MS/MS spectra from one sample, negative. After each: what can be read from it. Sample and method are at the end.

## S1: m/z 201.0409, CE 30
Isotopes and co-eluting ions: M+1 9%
201.0411 100 precursor
111.0091 59 C5H3O3- loss of C3H6O3
141.0262 24
149.0620 23
ID: Ion C8H9O6-, likely [M-H]- of C8H10O6; structure open. Estimated probability 0.76. Retention time: 2.8 min.
Candidates for C8H10O6 [M-H]-, with the chance of each: Ethyl aconitate, CCOC(=O)C=C(CC(=O)O)C(=O)O, p=0.10; COC(=O)C1C2OC2C(O)C2OC21O, p=0.05; none of these, p=0.85

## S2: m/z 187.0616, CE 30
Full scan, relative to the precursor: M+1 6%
125.0613 100 C7H9O2- loss of CH2O3
143.0714 79 C7H11O3- loss of CO2
179.9512 65
125.0978 62
ID: Ion C8H11O5-, likely [M-H]- of C8H12O5; structure open. Estimated probability 0.80. Retention time: 2.7 min.
Candidates for C8H12O5 [M-H]-, with the chance of each: 2-[(2S,5R)-5-(carboxymethyl)oxolan-2-yl]acetic acid, O=C(O)CC1CCC(CC(=O)O)O1, p=0.16; 2-Oxosuberate, O=C(O)CCCCCC(=O)C(=O)O, p=0.10; 2-[2-(carboxymethyl)oxolan-3-yl]acetic acid, O=C(O)CC1CCOC1CC(=O)O, p=0.05; CC1C(=O)OC(C)(C(=O)O)C1(C)O, p=0.04; none of these, p=0.65

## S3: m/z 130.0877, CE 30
130.0881 100 precursor
88.0408 14 C3H6NO2- loss of C3H6
59.0143 14 C2H3O2- loss of C4H9N
102.9896 11
ID: Ion C6H12NO2-, likely [M-H]- of C6H13NO2; structure open. Estimated probability 0.81. Retention time: 2.7 min.

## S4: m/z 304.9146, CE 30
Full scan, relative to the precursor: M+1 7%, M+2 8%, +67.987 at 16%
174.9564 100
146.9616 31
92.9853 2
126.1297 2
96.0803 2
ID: Likely inorganic or metal-containing ion. Estimated probability 0.65. Retention time: 2.7 min.

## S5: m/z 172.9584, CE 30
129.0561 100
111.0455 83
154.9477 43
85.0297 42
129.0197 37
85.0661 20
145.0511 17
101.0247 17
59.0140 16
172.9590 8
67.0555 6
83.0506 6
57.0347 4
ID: Mass differences fit H2O to 154.9477. The spectrum may be mixed. Retention time: 2.8 min.

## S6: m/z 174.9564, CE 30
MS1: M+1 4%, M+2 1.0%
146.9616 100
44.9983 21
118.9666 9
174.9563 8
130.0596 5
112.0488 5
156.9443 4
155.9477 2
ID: Likely inorganic or metal-containing ion. A better scan would help confirm this. Estimated probability 0.78. Retention time: 2.7 min.

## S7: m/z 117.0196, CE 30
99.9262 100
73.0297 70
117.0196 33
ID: [M-H]- of C4H6O4, probably Succinic acid, O=C(O)CCC(=O)O. The spectrum may be mixed. Retention time: 2.7 min.

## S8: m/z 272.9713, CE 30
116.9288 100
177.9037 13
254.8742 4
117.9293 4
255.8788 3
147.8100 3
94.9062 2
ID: Likely inorganic or metal-containing ion. Estimated probability 0.80. The spectrum may be mixed. Retention time: 2.7 min.

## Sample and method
Source: Thermus thermophilus
MS platform: Thermo Orbitrap Exploris 120
Study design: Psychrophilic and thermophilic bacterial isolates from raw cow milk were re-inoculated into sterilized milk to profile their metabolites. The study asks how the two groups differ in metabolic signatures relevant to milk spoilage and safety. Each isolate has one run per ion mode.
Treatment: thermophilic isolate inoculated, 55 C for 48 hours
Material: sterilized milk culture
Method: negative ion mode
Group: thermophile
Strain: isolate AR1
Project: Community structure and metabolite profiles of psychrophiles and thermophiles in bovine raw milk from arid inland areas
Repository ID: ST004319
